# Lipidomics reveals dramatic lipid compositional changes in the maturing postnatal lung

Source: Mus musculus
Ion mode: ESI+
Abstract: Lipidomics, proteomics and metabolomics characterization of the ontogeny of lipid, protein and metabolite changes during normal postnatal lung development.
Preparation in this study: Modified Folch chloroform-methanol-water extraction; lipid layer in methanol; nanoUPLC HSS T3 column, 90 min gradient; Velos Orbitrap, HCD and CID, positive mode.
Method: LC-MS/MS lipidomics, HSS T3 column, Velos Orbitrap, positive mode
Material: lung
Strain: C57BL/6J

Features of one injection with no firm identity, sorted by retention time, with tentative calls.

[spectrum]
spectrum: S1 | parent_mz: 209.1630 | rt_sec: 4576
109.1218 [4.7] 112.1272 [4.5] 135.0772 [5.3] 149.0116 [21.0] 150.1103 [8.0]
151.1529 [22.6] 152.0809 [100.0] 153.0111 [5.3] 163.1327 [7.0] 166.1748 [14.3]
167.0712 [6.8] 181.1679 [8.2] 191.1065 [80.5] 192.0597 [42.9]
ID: Ion formula C12H21N2O+; adduct and structure open. This scan alone may not settle the call. Much of the strong signal is not assigned to this ion.

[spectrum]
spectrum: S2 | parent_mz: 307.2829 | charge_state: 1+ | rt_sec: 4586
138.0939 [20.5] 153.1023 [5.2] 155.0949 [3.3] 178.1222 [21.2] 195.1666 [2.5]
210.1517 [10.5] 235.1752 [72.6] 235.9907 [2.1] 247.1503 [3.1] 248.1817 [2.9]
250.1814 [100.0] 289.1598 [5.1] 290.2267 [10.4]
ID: Ion formula C18H35N4+; adduct and structure open. This scan alone may not settle the call. Much of the strong signal is not assigned to this ion.

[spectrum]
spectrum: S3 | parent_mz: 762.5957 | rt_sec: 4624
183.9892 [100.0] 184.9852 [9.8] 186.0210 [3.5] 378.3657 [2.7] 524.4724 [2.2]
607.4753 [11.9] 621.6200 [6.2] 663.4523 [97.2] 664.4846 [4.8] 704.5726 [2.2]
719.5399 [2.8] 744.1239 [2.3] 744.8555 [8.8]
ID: Ion formula probably C42H85NO8P+. This scan alone may not settle the call.

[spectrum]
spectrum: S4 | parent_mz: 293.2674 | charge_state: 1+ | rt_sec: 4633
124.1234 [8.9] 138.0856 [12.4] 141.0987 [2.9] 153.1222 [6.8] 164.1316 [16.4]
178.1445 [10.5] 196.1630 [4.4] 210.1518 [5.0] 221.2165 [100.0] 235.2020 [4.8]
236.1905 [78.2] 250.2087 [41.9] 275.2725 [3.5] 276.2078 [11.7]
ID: Ion formula C17H33N4+; adduct and structure open. This scan alone may not settle the call. Much of the strong signal is not assigned to this ion.

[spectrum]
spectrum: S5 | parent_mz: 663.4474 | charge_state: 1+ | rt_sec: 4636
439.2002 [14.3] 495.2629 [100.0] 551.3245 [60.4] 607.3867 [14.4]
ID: [M+H]+ of C42H63O4P; probably Tris(2,4-di-tert-butylphenyl)phosphate, CC(C)(C)c1ccc(OP(=O)(Oc2ccc(C(C)(C)C)cc2C(C)(C)C)Oc2ccc(C(C)(C)C)cc2C(C)(C)C)c(C(C)(C)C)c1 or a near isomer. Class: Organic phosphoric acids and derivatives.
Possible structures for C42H63O4P [M+H]+ (probability): Tris(2,4-di-tert-butylphenyl)phosphate, CC(C)(C)c1ccc(OP(=O)(Oc2ccc(C(C)(C)C)cc2C(C)(C)C)Oc2ccc(C(C)(C)C)cc2C(C)(C)C)c(C(C)(C)C)c1 (0.40); tris(3,5-ditert-butylphenyl) phosphate, CC(C)(C)c1cc(OP(=O)(Oc2cc(C(C)(C)C)cc(C(C)(C)C)c2)Oc2cc(C(C)(C)C)cc(C(C)(C)C)c2)cc(C(C)(C)C)c1 (0.04); none of these (0.56)
Peaks: 607.3867 = C38H56O4P+ loss of C4H8; 551.3245 = C34H48O4P+ loss of C8H16; 495.2629 = C30H40O4P+ loss of C12H24; 439.2002 = C26H32O4P+

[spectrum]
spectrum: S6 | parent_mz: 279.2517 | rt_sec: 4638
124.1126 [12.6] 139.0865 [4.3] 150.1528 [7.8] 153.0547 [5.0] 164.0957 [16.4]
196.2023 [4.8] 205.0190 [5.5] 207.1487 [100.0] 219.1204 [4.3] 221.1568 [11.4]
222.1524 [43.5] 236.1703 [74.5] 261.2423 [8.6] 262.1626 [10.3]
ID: Ion formula probably C16H31N4+. This scan alone may not settle the call. Much of the strong signal is not assigned to this ion.

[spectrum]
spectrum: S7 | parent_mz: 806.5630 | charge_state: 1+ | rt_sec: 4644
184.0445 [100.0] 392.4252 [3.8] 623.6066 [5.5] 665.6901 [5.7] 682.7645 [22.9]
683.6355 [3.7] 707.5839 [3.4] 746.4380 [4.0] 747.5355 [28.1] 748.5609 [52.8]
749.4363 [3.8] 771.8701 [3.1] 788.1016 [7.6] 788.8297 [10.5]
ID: Ion formula probably C46H81NO8P+.

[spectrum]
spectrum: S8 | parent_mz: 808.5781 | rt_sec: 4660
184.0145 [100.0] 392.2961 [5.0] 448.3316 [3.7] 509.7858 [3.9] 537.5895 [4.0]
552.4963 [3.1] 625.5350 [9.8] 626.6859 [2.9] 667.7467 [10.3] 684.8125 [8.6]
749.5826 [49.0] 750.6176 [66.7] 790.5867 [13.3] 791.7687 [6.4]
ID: Tentatively the lipid PC 38:5 (C46H82NO8P, [M+H]+).
Peaks: 749.5826 = C45H82O6P+ loss of CHNO2; 184.0145 = C7H7NO3P+
